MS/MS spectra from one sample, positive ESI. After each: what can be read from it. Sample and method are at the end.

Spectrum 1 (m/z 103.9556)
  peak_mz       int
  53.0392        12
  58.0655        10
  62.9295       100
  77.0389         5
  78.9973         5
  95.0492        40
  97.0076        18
No annotation. Eluted at 2.3 min.

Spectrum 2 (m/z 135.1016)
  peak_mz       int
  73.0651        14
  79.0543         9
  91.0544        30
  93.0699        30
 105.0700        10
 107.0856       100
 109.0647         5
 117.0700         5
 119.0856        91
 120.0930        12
Tentative composition C6H15O3+. Some main peaks are unassigned, so the spectrum may be mixed. Eluted at 2.4 min.

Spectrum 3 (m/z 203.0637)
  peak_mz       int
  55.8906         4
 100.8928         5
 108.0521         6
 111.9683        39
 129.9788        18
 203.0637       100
Tentative composition C11H11N2S+. Eluted at 2.7 min.

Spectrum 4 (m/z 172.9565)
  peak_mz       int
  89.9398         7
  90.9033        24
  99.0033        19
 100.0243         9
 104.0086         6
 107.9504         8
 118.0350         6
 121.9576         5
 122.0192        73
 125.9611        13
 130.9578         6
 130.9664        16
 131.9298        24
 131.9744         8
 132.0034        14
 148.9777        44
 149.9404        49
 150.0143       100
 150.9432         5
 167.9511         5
Likely inorganic or metal-containing ion. A better scan would help confirm this. Eluted at 14.3 min.

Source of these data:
Mass spectrometer: Q Exactive
Sample: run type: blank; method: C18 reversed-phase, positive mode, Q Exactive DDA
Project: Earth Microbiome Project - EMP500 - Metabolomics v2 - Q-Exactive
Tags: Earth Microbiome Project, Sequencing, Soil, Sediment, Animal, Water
